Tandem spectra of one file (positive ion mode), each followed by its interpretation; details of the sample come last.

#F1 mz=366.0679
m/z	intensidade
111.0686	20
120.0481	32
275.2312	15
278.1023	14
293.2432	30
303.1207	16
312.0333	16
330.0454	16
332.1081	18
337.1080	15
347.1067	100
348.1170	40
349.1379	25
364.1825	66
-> Precursor loses 2 H2O to 330.0454, 3 H2O to 312.0333. RT = 578 s

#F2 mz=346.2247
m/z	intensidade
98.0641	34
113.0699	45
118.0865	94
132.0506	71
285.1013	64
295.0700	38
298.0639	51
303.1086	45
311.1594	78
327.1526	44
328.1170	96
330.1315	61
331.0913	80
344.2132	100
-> Small ions: 118.0865 C5H12NO2+. RT = 577 s

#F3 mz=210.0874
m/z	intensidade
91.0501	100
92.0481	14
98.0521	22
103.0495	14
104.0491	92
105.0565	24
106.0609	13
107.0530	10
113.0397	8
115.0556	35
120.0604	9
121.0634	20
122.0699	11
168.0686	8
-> Candidate ion formulas, none certain: C9H12N3O3+, score 0.58. If right, neutral C9H11N3O3, [M+H]+. Under C9H12N3O3+: assigned ions: 122.0699 C6H8N3+, 105.0565 C4H9O3+, 104.0491 C7H6N+, 103.0495 C3H7N2O2+, 92.0481 C6H6N+, 91.0501 C2H7N2O2+. RT = 563 s

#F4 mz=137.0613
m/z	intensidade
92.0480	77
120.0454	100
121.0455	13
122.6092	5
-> Best ion formula, uncertain: C8H9O2+. Some main peaks are unassigned, so the spectrum may be mixed. RT = 566 s

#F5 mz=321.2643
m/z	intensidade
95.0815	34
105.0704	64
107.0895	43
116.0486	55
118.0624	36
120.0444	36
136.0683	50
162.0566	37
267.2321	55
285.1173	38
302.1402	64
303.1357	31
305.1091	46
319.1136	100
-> Precursor loses 3 H2O to 267.2321. RT = 575 s

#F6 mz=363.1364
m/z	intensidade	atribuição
283.0910	5
284.0975	15
285.1027	57	C19H13N2O+ (C2H6O3 lost)
286.1064	12
312.0907	20
313.0946	4
329.0976	4
330.0998	14
331.1009	3
345.1275	32	C21H17N2O3+ (H2O lost)
346.1296	9
347.1043	2	C20H15N2O4+ (CH4 lost)
361.2139	3
363.1371	100	C21H19N2O4+ precursor
-> Best ion formula, uncertain: C21H19N2O4+. RT = 553 s.
Structure candidates for C21H18N2O4 [M+H]+, most likely first: 2-anilino-5-(4-methylanilino)terephthalic acid, Cc1ccc(Nc2cc(C(=O)O)c(Nc3ccccc3)cc2C(=O)O)cc1 21% | 4-anilino-5-(N-methylanilino)phthalic acid, CN(c1ccccc1)c1cc(C(=O)O)c(C(=O)O)cc1Nc1ccccc1 4% | none of these 75%

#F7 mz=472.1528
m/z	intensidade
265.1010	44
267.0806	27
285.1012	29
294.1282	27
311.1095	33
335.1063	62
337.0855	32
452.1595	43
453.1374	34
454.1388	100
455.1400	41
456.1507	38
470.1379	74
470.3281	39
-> Candidate ion formulas, none certain: C26H22N3O6+, score 0.21. Precursor loses H2O to 454.1388. RT = 577 s

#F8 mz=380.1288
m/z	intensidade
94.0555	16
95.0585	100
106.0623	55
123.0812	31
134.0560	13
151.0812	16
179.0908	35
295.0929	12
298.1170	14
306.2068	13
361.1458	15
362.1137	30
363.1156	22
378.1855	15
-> Unknown. RT = 553 s

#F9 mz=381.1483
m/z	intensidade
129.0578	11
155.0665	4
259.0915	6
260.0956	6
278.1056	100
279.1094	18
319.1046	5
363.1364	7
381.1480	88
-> Candidate ion formulas, none certain: C21H21N2O5+, score 0.18. RT = 579 s

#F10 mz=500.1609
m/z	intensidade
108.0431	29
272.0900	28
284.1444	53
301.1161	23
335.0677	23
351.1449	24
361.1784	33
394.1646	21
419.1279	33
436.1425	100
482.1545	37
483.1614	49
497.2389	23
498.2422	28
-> Precursor loses CH2O2 + H2O to 436.1425. RT = 571 s

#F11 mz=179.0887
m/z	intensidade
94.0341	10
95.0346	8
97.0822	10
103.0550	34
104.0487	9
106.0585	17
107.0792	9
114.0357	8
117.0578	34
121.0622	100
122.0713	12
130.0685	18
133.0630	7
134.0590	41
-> Unknown. RT = 554 s

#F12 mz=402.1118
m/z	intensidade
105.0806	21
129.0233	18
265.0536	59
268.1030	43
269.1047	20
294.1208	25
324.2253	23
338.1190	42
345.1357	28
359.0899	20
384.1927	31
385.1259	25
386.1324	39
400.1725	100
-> No confident match or formula. RT = 554 s

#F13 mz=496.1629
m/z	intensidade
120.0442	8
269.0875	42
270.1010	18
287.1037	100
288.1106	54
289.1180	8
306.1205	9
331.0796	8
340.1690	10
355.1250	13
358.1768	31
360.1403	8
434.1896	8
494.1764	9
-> Candidate ion formulas, none certain: C26H26NO9+, score 0.37. RT = 551 s

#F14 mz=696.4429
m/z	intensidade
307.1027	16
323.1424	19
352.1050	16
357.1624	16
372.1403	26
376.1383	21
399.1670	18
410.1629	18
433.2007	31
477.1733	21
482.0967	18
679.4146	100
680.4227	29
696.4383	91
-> Candidate ion formulas, none certain: C34H63N3NaO10+, score 0.09. Precursor loses NH3 to 679.4146. RT = 548 s

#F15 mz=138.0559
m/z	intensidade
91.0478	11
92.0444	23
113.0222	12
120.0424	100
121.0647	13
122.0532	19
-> Best ion formula, uncertain: C7H8NO2+. A better scan would help confirm this. RT = 571 s

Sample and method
Source: Micromonospora aurantiaca
MS platform: micrOTOF-Q II
Study design: Marine bacterial isolates were grown in A1 liquid medium and extracted with ethyl acetate for molecular networking. The runs cover different isolates plus a medium control.
Preparation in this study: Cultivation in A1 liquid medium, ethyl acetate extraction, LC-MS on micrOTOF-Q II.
This injection: material: culture extract; medium: A1 liquid medium; extract: ethyl acetate
Study: Dataset Creation from GNPS Molcular Networking - LOTE03
